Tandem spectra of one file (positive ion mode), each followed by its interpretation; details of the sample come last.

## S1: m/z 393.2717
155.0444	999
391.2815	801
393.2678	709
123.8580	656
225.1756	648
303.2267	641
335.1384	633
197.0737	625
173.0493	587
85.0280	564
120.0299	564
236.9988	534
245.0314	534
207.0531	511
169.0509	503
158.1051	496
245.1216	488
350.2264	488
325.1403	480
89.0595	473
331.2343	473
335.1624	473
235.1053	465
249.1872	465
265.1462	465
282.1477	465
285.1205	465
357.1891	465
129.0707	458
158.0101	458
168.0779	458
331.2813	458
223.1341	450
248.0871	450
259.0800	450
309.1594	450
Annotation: Ion formula probably C20H38N2NaO4+. This ion alone may not settle the call. tR 7.1 min.

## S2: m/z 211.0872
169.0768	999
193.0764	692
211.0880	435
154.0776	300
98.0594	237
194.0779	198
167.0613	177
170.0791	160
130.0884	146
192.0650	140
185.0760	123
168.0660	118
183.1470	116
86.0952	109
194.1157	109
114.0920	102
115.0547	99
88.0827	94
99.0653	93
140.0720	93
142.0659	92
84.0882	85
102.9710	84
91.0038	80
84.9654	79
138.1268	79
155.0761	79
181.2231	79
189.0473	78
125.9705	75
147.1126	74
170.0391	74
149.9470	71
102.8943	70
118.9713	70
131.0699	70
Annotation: Ion C13H11N2O+, likely [M+H]+ of C13H10N2O; structure open. A better scan would help confirm this. (p = 0.81). tR 5.0 min.
Assigned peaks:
  115.0547 = C9H7+ (C4H4N2O lost)
  142.0659 = C10H8N+ (C3H3NO lost)
  167.0613 = C11H7N2+ (C2H4O lost)
  169.0768 = C11H9N2+ (C2H2O lost)
  193.0764 = C13H9N2+ (H2O lost)
  211.0880 = precursor
Chance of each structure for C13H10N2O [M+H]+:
  1-acetyl beta carboline, CC(=O)c1nccc2c1[nH]c1ccccc12: 23%
  other: 77%

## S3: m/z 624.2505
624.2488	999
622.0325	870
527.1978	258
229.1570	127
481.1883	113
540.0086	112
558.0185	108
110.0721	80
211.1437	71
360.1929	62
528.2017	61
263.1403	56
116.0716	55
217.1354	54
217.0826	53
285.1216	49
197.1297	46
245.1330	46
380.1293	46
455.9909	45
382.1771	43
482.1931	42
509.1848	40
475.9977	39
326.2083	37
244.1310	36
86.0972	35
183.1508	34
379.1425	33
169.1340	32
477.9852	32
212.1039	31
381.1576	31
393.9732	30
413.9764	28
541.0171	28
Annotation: Ion C29H39N5NaO7S+, likely [M+Na]+ of C29H39N5O7S; structure open. tR 4.1 min.

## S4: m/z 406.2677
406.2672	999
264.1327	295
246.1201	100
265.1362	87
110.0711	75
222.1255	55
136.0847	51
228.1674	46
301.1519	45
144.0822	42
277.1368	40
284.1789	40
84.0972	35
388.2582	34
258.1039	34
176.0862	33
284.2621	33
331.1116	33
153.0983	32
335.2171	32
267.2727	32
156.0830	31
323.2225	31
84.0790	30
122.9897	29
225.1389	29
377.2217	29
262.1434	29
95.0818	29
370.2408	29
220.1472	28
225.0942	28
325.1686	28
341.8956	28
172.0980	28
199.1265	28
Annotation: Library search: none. Formula: undetermined. Precursor loses H2O to 388.2582. Fragments with one fitting formula: 84.0790 C5H10N+. tR 5.2 min.

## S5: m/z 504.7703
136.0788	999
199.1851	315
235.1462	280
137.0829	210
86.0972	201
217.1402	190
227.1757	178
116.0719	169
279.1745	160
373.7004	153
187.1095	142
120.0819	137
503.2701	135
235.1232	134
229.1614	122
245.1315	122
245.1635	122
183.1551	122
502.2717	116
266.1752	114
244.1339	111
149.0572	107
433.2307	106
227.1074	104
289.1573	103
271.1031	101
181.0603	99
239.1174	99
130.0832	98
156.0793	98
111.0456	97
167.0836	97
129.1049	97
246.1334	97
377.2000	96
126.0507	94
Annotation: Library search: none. Formula: undetermined. Fragments with one fitting formula: 116.0719 C5H10NO2+, 86.0972 C5H12N+. Commonly read as 86.0972 (leucine or isoleucine immonium), though other structures fit. tR 4.2 min.

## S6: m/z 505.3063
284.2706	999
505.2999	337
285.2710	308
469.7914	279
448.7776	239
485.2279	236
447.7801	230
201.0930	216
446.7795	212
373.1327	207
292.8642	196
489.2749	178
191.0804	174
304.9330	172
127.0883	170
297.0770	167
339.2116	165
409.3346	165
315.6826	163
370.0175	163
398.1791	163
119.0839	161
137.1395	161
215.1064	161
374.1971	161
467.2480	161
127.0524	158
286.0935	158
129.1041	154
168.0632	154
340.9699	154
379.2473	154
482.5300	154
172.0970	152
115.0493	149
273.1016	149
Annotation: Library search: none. Formula: undetermined. Fragments with one fitting formula: 129.1041 C6H13N2O+, 127.0883 C6H11N2O+. tR 5.3 min.

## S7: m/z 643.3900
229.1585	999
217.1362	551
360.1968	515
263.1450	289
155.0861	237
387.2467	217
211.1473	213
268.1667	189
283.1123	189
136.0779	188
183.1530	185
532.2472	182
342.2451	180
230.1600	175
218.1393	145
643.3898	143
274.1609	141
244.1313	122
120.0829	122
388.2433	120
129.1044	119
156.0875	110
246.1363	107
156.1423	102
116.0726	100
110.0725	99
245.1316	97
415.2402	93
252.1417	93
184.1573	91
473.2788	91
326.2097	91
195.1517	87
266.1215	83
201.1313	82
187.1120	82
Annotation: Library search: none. Formula: undetermined. Fragments with one fitting formula: 155.0861 C12H11+, 116.0726 C5H10NO2+. tR 4.2 min.

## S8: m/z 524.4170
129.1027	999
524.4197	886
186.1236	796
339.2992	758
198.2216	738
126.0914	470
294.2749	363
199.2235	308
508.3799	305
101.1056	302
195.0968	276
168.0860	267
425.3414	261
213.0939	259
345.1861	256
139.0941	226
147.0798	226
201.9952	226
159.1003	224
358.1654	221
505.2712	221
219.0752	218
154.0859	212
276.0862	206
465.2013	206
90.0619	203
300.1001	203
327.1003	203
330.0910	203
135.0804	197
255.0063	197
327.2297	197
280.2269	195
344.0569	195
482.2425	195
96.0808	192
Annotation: Ion C28H54N5O4+, likely [M+H]+ of C28H53N5O4; structure open. Likely class: Carboxylic acids and derivatives. A better scan would help confirm this. (p = 0.92). tR 5.8 min.
Assigned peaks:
  96.0808 = C6H10N+
  101.1056 = C5H13N2+
  126.0914 = C7H12NO+
  129.1027 = C6H13N2O+
  135.0804 = C9H11O+
  147.0798 = C10H11O+
  154.0859 = C8H12NO2+
  186.1236 = C8H16N3O2+
  198.2216 = C13H28N+
  280.2269 = C17H30NO2+
  327.2297 = C17H31N2O4+ (C11H23N3 lost)
  339.2992 = C20H39N2O2+ (C8H15N3O2 lost)
  524.4197 = precursor

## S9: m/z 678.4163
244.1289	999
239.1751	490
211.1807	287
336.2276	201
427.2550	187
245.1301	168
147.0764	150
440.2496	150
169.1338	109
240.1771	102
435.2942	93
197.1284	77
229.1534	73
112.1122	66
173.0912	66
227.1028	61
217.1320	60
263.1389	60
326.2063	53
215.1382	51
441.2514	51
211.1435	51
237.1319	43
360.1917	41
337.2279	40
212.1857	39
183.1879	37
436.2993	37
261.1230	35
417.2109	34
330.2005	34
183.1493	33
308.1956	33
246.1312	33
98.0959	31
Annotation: Ion formula probably C33H56N7O8+. (p = 0.56). tR 3.7 min.
Assigned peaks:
  112.1122 = C7H14N+
  147.0764 = C5H11N2O3+
  169.1338 = C9H17N2O+
  173.0912 = C7H13N2O3+
  197.1284 = C10H17N2O2+
  211.1435 = C11H19N2O2+
  211.1807 = C12H23N2O+
  215.1382 = C10H19N2O3+
  229.1534 = C11H21N2O3+
  239.1751 = C13H23N2O2+
  263.1389 = C14H19N2O3+
  337.2279 = C22H29N2O+

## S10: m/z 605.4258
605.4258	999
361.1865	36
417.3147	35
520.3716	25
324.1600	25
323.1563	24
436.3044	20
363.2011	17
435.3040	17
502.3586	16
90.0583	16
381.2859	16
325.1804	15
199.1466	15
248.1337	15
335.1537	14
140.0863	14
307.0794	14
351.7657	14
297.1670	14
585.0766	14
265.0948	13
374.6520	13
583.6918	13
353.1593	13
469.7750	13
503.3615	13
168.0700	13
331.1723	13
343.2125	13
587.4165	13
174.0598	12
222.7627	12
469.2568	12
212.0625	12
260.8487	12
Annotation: Ion C31H58N4NaO6+, likely [M+Na]+ of C31H58N4O6; structure open. This ion alone may not settle the call. (p = 0.72). tR 6.4 min.
Assigned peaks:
  361.1865 = C16H26N4NaO4+
  363.2011 = C16H28N4NaO4+
  587.4165 = C31H56N4NaO5+ (H2O lost)
  605.4258 = precursor

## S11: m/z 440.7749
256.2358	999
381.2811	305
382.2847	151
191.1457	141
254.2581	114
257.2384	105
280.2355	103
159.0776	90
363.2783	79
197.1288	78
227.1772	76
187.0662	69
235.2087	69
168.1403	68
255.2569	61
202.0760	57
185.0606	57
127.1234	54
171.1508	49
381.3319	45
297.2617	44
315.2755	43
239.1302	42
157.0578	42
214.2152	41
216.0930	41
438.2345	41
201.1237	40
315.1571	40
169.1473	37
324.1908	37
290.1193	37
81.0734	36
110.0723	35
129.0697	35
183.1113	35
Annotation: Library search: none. Formula: undetermined. Fragments with one fitting formula: 168.1403 C10H18NO+, 127.1234 C7H15N2+. tR 4.7 min.

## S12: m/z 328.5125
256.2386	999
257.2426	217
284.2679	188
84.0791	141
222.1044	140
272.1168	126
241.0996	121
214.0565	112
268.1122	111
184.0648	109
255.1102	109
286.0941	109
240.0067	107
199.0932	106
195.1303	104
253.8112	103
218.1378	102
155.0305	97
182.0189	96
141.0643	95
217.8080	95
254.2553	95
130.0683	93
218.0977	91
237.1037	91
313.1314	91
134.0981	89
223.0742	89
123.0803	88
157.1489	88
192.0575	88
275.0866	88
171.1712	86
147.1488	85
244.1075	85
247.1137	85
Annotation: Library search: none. Formula: undetermined. Fragments with one fitting formula: 84.0791 C5H10N+. tR 5.0 min.

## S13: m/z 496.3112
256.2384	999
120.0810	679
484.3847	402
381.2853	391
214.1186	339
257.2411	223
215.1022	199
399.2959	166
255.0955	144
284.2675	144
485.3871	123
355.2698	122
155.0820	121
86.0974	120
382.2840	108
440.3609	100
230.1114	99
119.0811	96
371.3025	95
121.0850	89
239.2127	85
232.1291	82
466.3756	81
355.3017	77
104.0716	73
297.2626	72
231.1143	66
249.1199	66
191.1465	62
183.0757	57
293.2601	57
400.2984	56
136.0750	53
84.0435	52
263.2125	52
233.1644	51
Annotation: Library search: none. Formula: undetermined. Fragments with one fitting formula: 104.0716 C4H10NO2+, 86.0974 C5H12N+. tR 4.9 min.

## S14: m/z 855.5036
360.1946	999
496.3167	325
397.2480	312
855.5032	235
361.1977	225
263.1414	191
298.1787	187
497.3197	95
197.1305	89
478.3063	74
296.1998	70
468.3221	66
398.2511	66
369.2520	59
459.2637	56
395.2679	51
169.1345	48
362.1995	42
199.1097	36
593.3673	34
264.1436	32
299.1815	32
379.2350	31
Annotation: Ion formula probably C43H67N8O10+. A better scan would help confirm this. (p = 0.69). tR 4.0 min.
Assigned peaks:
  169.1345 = C9H17N2O+
  855.5032 = precursor
Chance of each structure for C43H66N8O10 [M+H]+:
  CC(C)C(NC(=O)C(NC(=O)C1CCCN1C(=O)C(N)C(C)O)C(C)C)C(=O)NC(C(=O)N1CCCC1C(=O)N1CCCC1C(=O)NC(Cc1ccccc1)C(=O)O)C(C)C: 10%
  other: 90%

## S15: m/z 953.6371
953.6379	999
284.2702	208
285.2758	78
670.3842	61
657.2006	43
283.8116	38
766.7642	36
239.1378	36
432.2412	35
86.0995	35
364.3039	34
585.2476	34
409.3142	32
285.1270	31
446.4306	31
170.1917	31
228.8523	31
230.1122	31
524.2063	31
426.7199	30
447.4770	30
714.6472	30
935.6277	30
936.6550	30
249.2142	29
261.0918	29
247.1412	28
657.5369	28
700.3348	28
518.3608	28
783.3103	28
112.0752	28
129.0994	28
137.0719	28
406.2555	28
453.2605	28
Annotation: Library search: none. Formula: undetermined. Precursor loses H2O to 935.6277. Fragments with one fitting formula: 170.1917 C11H24N+. tR 5.2 min.

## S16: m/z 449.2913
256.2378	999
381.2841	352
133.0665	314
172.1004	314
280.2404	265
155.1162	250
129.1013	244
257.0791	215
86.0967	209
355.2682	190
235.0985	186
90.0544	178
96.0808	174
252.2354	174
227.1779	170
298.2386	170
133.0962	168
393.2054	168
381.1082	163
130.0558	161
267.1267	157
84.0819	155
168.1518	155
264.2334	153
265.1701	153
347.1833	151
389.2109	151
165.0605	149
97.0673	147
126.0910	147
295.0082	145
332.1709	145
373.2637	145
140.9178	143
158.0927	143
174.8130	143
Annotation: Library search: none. Formula: undetermined. Fragments with one fitting formula: 90.0544 C3H8NO2+, 86.0967 C5H12N+, 84.0819 C5H10N+. Commonly read as 86.0967 (leucine or isoleucine immonium), 84.0819 (lysine or pipecolate immonium), though other structures fit. tR 5.4 min.

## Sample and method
Source given for the study: environmental samples
Mass spectrometer: maXis
Preparation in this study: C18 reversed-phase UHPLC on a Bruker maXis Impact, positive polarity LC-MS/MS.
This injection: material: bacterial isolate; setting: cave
Dataset: Cave Bacteria Metabolic Profiling
Tags: Cave Bacteria
